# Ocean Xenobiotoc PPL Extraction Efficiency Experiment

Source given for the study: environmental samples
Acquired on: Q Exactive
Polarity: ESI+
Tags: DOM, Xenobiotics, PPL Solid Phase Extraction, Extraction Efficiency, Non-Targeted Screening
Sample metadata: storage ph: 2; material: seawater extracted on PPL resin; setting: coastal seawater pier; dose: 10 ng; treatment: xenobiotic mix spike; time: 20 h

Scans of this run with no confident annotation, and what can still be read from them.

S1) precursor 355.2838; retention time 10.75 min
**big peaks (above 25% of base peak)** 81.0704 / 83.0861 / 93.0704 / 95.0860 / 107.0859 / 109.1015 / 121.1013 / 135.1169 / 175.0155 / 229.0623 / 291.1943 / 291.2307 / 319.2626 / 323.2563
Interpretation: Ion C21H39O4+, likely [M+H]+ of C21H38O4; structure open.
Peak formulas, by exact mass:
  135.1169: C10H15+
  109.1015: C8H13+
  107.0859: C8H11+
  95.0860: C7H11+
  93.0704: C7H9+
  83.0861: C6H11+
  81.0704: C6H9+

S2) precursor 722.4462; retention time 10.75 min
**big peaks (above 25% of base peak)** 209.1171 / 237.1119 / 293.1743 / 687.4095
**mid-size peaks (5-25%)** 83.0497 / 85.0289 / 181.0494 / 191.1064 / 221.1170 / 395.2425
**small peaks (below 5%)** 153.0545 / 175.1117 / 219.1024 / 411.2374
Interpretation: Best ion formula, uncertain: C39H64NO11+.
Peak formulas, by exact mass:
  237.1119: C13H17O4+
  221.1170: C13H17O3+
  219.1024: C13H15O3+
  209.1171: C12H17O3+
  191.1064: C12H15O2+
  181.0494: C9H9O4+
  153.0545: C8H9O3+
  85.0289: C4H5O2+
  83.0497: C5H7O+

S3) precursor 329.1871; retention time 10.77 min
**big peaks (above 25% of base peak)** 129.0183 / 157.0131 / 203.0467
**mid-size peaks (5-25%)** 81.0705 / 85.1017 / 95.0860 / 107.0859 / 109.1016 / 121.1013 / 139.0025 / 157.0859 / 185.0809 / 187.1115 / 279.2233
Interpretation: Best ion formula, uncertain: C17H30O4P+.

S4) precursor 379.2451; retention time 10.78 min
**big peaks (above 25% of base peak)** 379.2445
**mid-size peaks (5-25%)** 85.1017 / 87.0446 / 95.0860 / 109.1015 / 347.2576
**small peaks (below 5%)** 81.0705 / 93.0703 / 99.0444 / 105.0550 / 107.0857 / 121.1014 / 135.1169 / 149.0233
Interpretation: Ion C20H36NaO5+, likely [M+Na]+ of C20H36O5; structure open.
Peak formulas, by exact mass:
  379.2445: C20H36NaO5+ (precursor)
  135.1169: C10H15+
  109.1015: C8H13+
  107.0857: C8H11+
  105.0550: C4H9O3+
  99.0444: C5H7O2+
  95.0860: C7H11+
  93.0703: C7H9+
  87.0446: C4H7O2+
  85.1017: C6H13+
  81.0705: C6H9+

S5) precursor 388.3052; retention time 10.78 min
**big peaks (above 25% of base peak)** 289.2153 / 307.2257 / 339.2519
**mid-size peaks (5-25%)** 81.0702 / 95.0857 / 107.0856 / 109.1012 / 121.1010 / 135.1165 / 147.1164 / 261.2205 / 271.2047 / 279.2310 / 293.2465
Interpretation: The ion is C21H42NO5+. This scan alone may not settle the call.

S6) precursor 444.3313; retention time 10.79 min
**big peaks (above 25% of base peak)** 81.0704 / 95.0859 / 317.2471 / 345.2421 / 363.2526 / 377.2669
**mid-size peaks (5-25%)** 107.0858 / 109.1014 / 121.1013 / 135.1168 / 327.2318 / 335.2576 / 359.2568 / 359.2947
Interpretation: Ion C24H46NO6+, likely [M+NH4]+ of C24H42O6; structure open.

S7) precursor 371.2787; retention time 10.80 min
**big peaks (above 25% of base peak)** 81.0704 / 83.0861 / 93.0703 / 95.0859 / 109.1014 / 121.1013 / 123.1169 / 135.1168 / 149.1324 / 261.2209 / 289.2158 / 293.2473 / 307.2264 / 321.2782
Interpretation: Ion C21H39O5+, likely [M+H]+ of C21H38O5; structure open. Class: Fatty Acyls.
Peak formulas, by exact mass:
  293.2473: C19H33O2+ loss of C2H6O3
  261.2209: C18H29O+ loss of C3H10O4
  149.1324: C11H17+
  135.1168: C10H15+
  123.1169: C9H15+
  109.1014: C8H13+
  95.0859: C7H11+
  93.0703: C7H9+
  83.0861: C6H11+
  81.0704: C6H9+

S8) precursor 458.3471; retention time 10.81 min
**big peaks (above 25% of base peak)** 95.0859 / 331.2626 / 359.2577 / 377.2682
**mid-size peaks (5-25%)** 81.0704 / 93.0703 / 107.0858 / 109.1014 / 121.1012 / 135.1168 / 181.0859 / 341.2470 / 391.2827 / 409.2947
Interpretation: Ion C25H48NO6+, likely [M+NH4]+ of C25H44O6; structure open.

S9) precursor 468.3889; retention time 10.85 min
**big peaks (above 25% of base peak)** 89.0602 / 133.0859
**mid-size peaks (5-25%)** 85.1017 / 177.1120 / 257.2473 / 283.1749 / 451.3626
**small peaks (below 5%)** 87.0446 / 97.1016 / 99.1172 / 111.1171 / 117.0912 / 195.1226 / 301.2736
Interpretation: Ion C24H54NO7+, likely [M+NH4]+ of C24H50O7; structure open. Class: Organooxygen compounds.
Peak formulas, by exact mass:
  283.1749: C12H27O7+ loss of C12H27N
  257.2473: C16H33O2+
  97.1016: C7H13+
  85.1017: C6H13+
Ranked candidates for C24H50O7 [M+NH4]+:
  0.38 Hexaethylene glycol monododecyl ether, CCCCCCCCCCCCOCCOCCOCCOCCOCCOCCO
  0.05 CCCCCCCCCCC(C)OCCOCCOCCOCCOCCOCCO (in silico)
  0.57 other

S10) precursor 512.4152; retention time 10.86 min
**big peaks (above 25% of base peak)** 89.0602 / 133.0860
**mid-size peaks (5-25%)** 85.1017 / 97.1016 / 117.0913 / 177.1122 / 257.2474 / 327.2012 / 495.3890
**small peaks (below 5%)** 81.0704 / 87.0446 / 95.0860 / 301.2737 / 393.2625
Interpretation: Tentatively Dodecylheptaglycol, CCCCCCCCCCCCOCCOCCOCCOCCOCCOCCOCCO or a related isomer (C26H54O8, [M+NH4]+).
Peak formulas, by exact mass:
  495.3890: C26H55O8+ loss of NH3
  327.2012: C14H31O8+ loss of C12H27N
  257.2474: C16H33O2+
  177.1122: C8H17O4+
  117.0913: C6H13O2+
  97.1016: C7H13+
  95.0860: C7H11+
  89.0602: C4H9O2+
  85.1017: C6H13+
Ranked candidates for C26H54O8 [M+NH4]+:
  0.69 Dodecylheptaglycol, CCCCCCCCCCCCOCCOCCOCCOCCOCCOCCOCCO
  0.31 other

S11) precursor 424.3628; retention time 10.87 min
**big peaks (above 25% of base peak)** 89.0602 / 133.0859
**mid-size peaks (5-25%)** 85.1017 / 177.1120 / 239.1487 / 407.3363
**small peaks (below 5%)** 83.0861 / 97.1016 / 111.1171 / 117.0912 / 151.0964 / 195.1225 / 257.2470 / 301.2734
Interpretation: Likely Laureth-5, CCCCCCCCCCCCOCCOCCOCCOCCOCCO or a close isomer (C22H46O6, [M+NH4]+). Class: Organooxygen compounds.
Peak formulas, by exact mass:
  239.1487: C10H23O6+ loss of C12H27N
  151.0964: C6H15O4+
  85.1017: C6H13+
Ranked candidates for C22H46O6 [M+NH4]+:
  0.82 Laureth-5, CCCCCCCCCCCCOCCOCCOCCOCCOCCO
  0.18 other

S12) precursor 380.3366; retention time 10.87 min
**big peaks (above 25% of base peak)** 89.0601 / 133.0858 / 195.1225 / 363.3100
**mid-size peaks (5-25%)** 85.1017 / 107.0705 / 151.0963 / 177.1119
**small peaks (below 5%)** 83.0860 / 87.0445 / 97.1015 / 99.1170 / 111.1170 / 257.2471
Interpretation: Likely 3,6,9,12-Tetraoxatetracosan-1-ol, CCCCCCCCCCCCOCCOCCOCCOCCO or a close isomer (C20H42O5, [M+NH4]+). Class: Organooxygen compounds.
Peak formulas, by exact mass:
  195.1225: C8H19O5+ loss of C12H27N
  151.0963: C6H15O4+
  107.0705: C4H11O3+
  85.1017: C6H13+
Ranked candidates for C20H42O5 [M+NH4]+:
  0.83 3,6,9,12-Tetraoxatetracosan-1-ol, CCCCCCCCCCCCOCCOCCOCCOCCO
  0.06 2-[2-[2-[2-(3-methylundecoxy)ethoxy]ethoxy]ethoxy]ethanol, CCCCCCCCC(C)CCOCCOCCOCCOCCO
  0.11 other

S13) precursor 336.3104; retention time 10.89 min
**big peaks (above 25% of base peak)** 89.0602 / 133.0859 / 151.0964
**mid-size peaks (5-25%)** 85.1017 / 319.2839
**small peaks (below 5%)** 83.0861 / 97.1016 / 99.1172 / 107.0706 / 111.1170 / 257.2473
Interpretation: Likely Triethylene Glycol Monododecyl Ether, CCCCCCCCCCCCOCCOCCOCCO or a close isomer (C18H38O4, [M+NH4]+). Class: Organooxygen compounds.
Peak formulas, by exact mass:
  151.0964: C6H15O4+ loss of C12H27N
  107.0706: C4H11O3+
  85.1017: C6H13+
Ranked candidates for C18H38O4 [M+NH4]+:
  0.72 Triethylene Glycol Monododecyl Ether, CCCCCCCCCCCCOCCOCCOCCO
  0.06 2-[2-[2-(10-methylundecoxy)ethoxy]ethoxy]ethanol, CC(C)CCCCCCCCCOCCOCCOCCO
  0.05 2-[2-[2-(3-methylundecoxy)ethoxy]ethoxy]ethanol, CCCCCCCCC(C)CCOCCOCCOCCO
  0.04 2-[2-[2-(9-methylundecoxy)ethoxy]ethoxy]ethanol, CCC(C)CCCCCCCCOCCOCCOCCO
  0.03 2-[2-[2-(5-methylundecoxy)ethoxy]ethoxy]ethanol, CCCCCCC(C)CCCCOCCOCCOCCO
  0.10 other

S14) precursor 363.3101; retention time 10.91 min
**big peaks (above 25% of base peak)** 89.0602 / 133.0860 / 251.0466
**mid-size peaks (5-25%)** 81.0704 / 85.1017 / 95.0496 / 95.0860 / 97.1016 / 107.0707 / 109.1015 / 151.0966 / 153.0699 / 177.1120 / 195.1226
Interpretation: Tentatively 3,6,9,12-Tetraoxatetracosan-1-ol, CCCCCCCCCCCCOCCOCCOCCOCCO or a related isomer (C20H42O5, [M+H]+).
Peak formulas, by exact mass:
  195.1226: C8H19O5+ loss of C12H24
  151.0966: C6H15O4+
  109.1015: C8H13+
  107.0707: C4H11O3+
  97.1016: C7H13+
  95.0860: C7H11+
  95.0496: C6H7O+
  85.1017: C6H13+
  81.0704: C6H9+
Ranked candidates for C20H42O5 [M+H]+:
  0.66 3,6,9,12-Tetraoxatetracosan-1-ol, CCCCCCCCCCCCOCCOCCOCCOCCO
  0.04 2-[2-[2-[2-(3-methylundecoxy)ethoxy]ethoxy]ethoxy]ethanol, CCCCCCCCC(C)CCOCCOCCOCCOCCO
  0.30 other

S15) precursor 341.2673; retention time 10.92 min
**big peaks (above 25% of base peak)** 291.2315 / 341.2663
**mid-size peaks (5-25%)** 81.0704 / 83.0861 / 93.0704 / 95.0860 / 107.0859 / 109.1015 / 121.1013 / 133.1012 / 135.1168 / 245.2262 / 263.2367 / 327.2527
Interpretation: By mass alone: 135.1168 C10H15+, 109.1015 C8H13+, 107.0859 C8H11+, 95.0860 C7H11+, 93.0704 C7H9+, 83.0861 C6H11+, 81.0704 C6H9+.

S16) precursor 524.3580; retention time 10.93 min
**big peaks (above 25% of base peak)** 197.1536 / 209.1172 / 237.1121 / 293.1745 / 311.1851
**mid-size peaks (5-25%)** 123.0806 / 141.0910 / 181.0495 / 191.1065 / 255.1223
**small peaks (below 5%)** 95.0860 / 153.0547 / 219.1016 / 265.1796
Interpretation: Ion C29H50NO7+, likely [M+NH4]+ of C29H46O7; structure open.
Peak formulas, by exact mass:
  311.1851: C17H27O5+
  293.1745: C17H25O4+
  265.1796: C16H25O3+
  255.1223: C13H19O5+
  237.1121: C13H17O4+
  219.1016: C13H15O3+
  209.1172: C12H17O3+
  197.1536: C12H21O2+
  191.1065: C12H15O2+
  181.0495: C9H9O4+
  153.0547: C8H9O3+
  141.0910: C8H13O2+
  123.0806: C8H11O+
  95.0860: C7H11+

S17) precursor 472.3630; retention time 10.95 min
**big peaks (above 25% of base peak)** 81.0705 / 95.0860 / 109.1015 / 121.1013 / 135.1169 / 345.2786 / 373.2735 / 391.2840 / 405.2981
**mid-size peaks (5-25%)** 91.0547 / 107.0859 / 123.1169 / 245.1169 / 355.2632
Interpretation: Ion C26H50NO6+, likely [M+NH4]+ of C26H46O6; structure open.
Peak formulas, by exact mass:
  373.2735: C24H37O3+ loss of C2H13NO3
  355.2632: C24H35O2+ loss of C2H15NO4
  345.2786: C23H37O2+ loss of C3H13NO4
  245.1169: C15H17O3+
  135.1169: C10H15+
  123.1169: C9H15+
  109.1015: C8H13+
  107.0859: C8H11+
  95.0860: C7H11+
  91.0547: C7H7+
  81.0705: C6H9+

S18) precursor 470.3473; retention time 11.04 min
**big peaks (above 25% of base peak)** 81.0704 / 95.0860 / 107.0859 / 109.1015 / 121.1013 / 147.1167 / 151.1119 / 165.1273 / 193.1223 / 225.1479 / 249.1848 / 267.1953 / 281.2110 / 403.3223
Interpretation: Ion C26H48NO6+, likely [M+NH4]+ of C26H44O6; structure open.
Peak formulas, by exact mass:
  281.2110: C17H29O3+ loss of C9H19NO3
  267.1953: C16H27O3+
  249.1848: C16H25O2+
  193.1223: C12H17O2+
  165.1273: C11H17O+
  151.1119: C10H15O+
  147.1167: C11H15+
  109.1015: C8H13+
  107.0859: C8H11+
  95.0860: C7H11+
  81.0704: C6H9+

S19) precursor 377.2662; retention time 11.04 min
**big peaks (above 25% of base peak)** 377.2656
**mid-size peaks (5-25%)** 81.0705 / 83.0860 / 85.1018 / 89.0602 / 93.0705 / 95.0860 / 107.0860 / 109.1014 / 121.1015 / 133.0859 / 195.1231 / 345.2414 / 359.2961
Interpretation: Tentatively the lipid FA 20:2;O2 methyl ester (C21H38O4, [M+Na]+). Another ion of the same compound would help confirm this.
Peak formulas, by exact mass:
  377.2656: C21H38NaO4+ (precursor)
  345.2414: C20H34NaO3+ loss of CH4O
  109.1014: C8H13+
  107.0860: C8H11+
  95.0860: C7H11+
  93.0705: C7H9+
  85.1018: C6H13+
  83.0860: C6H11+
  81.0705: C6H9+

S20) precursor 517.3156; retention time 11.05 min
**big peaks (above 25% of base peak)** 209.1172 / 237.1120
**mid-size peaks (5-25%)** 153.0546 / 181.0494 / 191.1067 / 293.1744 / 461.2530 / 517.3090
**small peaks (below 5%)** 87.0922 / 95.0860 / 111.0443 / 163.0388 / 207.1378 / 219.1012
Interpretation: Ion C30H45O7+, likely [M+H]+ of C30H44O7; structure open.
Peak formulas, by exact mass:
  237.1120: C13H17O4+
  219.1012: C13H15O3+
  209.1172: C12H17O3+
  207.1378: C13H19O2+
  191.1067: C12H15O2+
  181.0494: C9H9O4+
  153.0546: C8H9O3+
  111.0443: C6H7O2+

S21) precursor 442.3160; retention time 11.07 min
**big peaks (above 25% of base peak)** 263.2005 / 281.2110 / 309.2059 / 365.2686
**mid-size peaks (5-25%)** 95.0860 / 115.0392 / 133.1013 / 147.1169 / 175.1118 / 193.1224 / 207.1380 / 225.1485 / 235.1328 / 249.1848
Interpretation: Best ion formula, uncertain: C24H44NO6+.
Peak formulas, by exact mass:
  365.2686: C22H37O4+ loss of C2H7NO2
  309.2059: C18H29O4+ loss of C6H15NO2
  281.2110: C17H29O3+ loss of C7H15NO3
  263.2005: C17H27O2+ loss of C7H17NO4
  249.1848: C16H25O2+ loss of C8H19NO4
  235.1328: C14H19O3+
  225.1485: C13H21O3+
  207.1380: C13H19O2+
  193.1224: C12H17O2+
  175.1118: C12H15O+
  147.1169: C11H15+
  115.0392: C5H7O3+
  95.0860: C7H11+

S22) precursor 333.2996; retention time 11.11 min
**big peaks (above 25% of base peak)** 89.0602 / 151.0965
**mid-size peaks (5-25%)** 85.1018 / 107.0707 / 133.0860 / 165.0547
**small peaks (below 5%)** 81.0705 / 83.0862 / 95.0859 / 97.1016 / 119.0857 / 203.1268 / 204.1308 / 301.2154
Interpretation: Tentatively 2-[2-(2-tridecoxyethoxy)ethoxy]ethanol, CCCCCCCCCCCCCOCCOCCOCCO or a related isomer (C19H40O4, [M+H]+). Class: Organooxygen compounds.
Peak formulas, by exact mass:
  151.0965: C6H15O4+ loss of C13H26
  107.0707: C4H11O3+
  85.1018: C6H13+
Ranked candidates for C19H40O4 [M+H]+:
  0.60 2-[2-(2-tridecoxyethoxy)ethoxy]ethanol, CCCCCCCCCCCCCOCCOCCOCCO
  0.04 2-[2-[2-(11-methyldodecoxy)ethoxy]ethoxy]ethanol, CC(C)CCCCCCCCCCOCCOCCOCCO
  0.36 other

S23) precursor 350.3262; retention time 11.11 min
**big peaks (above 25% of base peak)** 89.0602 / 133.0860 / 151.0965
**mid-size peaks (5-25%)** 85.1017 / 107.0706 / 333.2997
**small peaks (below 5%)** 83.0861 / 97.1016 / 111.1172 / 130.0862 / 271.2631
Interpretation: Tentatively 2-[2-(2-tridecoxyethoxy)ethoxy]ethanol, CCCCCCCCCCCCCOCCOCCOCCO or a related isomer (C19H40O4, [M+NH4]+).
Peak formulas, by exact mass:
  333.2997: C19H41O4+ loss of NH3
  151.0965: C6H15O4+ loss of C13H29N
  107.0706: C4H11O3+
  85.1017: C6H13+
Ranked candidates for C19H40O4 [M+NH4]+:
  0.58 2-[2-(2-tridecoxyethoxy)ethoxy]ethanol, CCCCCCCCCCCCCOCCOCCOCCO
  0.42 other

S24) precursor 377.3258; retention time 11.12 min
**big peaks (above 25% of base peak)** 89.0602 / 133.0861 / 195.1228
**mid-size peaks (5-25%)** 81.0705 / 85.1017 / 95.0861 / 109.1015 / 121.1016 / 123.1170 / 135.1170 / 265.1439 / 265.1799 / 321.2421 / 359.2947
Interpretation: Tentatively 2-[2-[2-(2-tridecoxyethoxy)ethoxy]ethoxy]ethanol, CCCCCCCCCCCCCOCCOCCOCCOCCO or a related isomer (C21H44O5, [M+H]+).
Peak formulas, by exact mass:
  195.1228: C8H19O5+ loss of C13H26
  135.1170: C10H15+
  123.1170: C9H15+
  109.1015: C8H13+
  95.0861: C7H11+
  85.1017: C6H13+
  81.0705: C6H9+
Ranked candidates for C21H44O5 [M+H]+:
  0.55 2-[2-[2-(2-tridecoxyethoxy)ethoxy]ethoxy]ethanol, CCCCCCCCCCCCCOCCOCCOCCOCCO
  0.45 other

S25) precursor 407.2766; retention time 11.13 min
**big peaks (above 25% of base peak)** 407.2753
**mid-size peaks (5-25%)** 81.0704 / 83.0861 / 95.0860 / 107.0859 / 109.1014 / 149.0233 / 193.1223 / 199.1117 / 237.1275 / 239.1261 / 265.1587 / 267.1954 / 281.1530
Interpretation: Ion C22H40NaO5+, likely [M+Na]+ of C22H40O5; structure open. Another ion of the same compound would help confirm this.
Peak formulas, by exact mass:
  407.2753: C22H40NaO5+ (precursor)
  267.1954: C16H27O3+ loss of C6H13NaO2
  239.1261: C11H20NaO4+ loss of C11H20O
  199.1117: C14H15O+
  193.1223: C12H17O2+
  109.1014: C8H13+
  107.0859: C8H11+
  95.0860: C7H11+
  83.0861: C6H11+
  81.0704: C6H9+

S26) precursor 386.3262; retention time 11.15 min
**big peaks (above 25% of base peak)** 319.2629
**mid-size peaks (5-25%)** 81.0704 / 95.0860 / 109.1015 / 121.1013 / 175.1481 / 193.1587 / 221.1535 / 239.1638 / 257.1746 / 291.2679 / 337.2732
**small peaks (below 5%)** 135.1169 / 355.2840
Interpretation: The ion is C22H44NO4+.

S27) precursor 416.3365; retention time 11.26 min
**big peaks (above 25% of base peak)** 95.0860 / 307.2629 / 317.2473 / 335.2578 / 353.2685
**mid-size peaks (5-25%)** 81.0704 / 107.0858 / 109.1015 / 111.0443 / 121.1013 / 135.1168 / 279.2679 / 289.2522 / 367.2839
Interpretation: Ion C23H46NO5+, likely [M+NH4]+ of C23H42O5; structure open.
Peak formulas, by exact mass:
  353.2685: C21H37O4+ loss of C2H9NO
  317.2473: C21H33O2+ loss of C2H13NO3
  307.2629: C20H35O2+ loss of C3H11NO3
  279.2679: C19H35O+ loss of C4H11NO4
  135.1168: C10H15+
  111.0443: C6H7O2+
  109.1015: C8H13+
  107.0858: C8H11+
  95.0860: C7H11+
  81.0704: C6H9+

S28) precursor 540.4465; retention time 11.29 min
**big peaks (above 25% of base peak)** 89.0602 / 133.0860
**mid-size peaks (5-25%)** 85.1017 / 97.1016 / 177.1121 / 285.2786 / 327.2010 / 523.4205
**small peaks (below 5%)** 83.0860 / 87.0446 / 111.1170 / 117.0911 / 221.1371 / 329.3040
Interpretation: Tentatively CCCCCCCCCCCCCCOCCOCCOCCOCCOCCOCCOCCO or a related isomer (C28H58O8, [M+NH4]+). Class: Organooxygen compounds.
Peak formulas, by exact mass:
  523.4205: C28H59O8+ loss of NH3
  285.2786: C18H37O2+
  117.0911: C6H13O2+
  111.1170: C8H15+
  97.1016: C7H13+
  87.0446: C4H7O2+
  85.1017: C6H13+
  83.0860: C6H11+
Ranked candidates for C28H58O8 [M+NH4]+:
  0.52 CCCCCCCCCCCCCCOCCOCCOCCOCCOCCOCCOCCO
  0.48 other

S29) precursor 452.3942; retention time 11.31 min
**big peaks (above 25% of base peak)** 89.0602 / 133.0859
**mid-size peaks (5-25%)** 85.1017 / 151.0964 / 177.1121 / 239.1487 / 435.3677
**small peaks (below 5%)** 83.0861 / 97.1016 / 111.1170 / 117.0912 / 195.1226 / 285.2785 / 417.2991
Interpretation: Likely CCCCCCCCCCCCCCOCCOCCOCCOCCOCCO or a close isomer (C24H50O6, [M+NH4]+). Class: Organooxygen compounds.
Peak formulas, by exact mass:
  435.3677: C24H51O6+ loss of NH3
  239.1487: C10H23O6+
  151.0964: C6H15O4+
  97.1016: C7H13+
  85.1017: C6H13+
Ranked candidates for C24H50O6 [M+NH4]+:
  0.73 CCCCCCCCCCCCCCOCCOCCOCCOCCOCCO
  0.27 other
